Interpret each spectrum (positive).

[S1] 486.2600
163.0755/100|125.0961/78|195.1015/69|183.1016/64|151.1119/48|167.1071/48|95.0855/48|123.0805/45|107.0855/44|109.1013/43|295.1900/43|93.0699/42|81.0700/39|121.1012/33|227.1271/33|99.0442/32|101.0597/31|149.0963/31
Fragments with one fitting formula: 109.1013 C8H13+, 107.0855 C8H11+, 95.0855 C7H11+, 93.0699 C7H9+, 81.0700 C6H9+. Formula candidates: C24H41NO7P+ (100% of fragment height). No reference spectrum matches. RT = 209 s

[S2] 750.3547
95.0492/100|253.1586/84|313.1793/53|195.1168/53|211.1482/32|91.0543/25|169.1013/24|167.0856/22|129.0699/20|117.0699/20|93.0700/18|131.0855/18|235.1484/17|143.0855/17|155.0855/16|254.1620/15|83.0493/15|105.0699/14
Assigned ions: 313.1793 C20H25O3+, 253.1586 C18H21O+, 195.1168 C15H15+, 95.0492 C6H7O+. C34H56NO17+; most likely C34H52O17 as [M+NH4]+. No structure assigned. Estimated probability 0.75. RT = 209 s

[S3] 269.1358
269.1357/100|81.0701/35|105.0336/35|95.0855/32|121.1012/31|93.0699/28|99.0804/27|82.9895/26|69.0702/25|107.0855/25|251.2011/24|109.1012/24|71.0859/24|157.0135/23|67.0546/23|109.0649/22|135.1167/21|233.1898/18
Ion formula probably C12H22NaO5+. This spectrum alone may not be enough to confirm it. Estimated probability 0.61. RT = 207 s

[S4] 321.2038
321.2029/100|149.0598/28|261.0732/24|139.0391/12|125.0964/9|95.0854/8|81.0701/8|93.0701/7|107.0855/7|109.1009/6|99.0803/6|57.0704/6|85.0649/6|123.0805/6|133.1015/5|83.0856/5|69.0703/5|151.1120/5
Fragments with one fitting formula: 125.0964 C8H13O+, 107.0855 C8H11+, 95.0854 C7H11+, 93.0701 C7H9+, 81.0701 C6H9+. Formula: undetermined. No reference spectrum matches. RT = 209 s

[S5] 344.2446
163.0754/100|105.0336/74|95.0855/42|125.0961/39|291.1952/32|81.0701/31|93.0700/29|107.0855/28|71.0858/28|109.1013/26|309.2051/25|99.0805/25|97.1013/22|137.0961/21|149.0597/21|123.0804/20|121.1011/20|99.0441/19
Assigned ions: 291.1952 C18H27O3+, 163.0754 C10H11O2+, 125.0961 C8H13O+, 105.0336 C7H5O+, 95.0855 C7H11+, 81.0701 C6H9+. C18H34NO5+; most likely C18H30O5 as [M+NH4]+. No structure assigned. Estimated probability 0.77. RT = 207 s

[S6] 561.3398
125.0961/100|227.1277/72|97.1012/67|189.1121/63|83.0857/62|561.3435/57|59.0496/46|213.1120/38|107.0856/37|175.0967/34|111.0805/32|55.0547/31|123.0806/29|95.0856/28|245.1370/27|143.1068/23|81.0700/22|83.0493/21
Ion formula probably C30H50NaO8+. Another ion of the same compound would help confirm this. Estimated probability 0.86. RT = 207 s

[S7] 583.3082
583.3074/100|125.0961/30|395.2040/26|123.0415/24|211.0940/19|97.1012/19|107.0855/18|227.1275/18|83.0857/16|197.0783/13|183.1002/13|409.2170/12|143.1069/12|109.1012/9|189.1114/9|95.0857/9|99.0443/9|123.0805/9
Assigned ions: 211.0940 C9H16NaO4+, 125.0961 C8H13O+, 123.0415 C5H8NaO2+. Ion formula probably C28H48NaO11+. Estimated probability 0.57. RT = 208 s

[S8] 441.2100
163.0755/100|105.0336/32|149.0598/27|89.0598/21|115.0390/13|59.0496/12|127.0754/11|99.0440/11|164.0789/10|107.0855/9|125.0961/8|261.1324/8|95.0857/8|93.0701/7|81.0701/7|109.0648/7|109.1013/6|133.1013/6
Ion formula probably C22H33O9+. Another ion of the same compound would help confirm this. Estimated probability 0.63. RT = 208 s

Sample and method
Species: Homo sapiens
MS platform: Q Exactive
Run details: time: day 5; material: arm skin swab; method: C18 reverse phase, positive ESI, Q Exactive; extract: ethanol-water (9:1)
Tags: SEED, untargeted metabolomics, fecal
Repository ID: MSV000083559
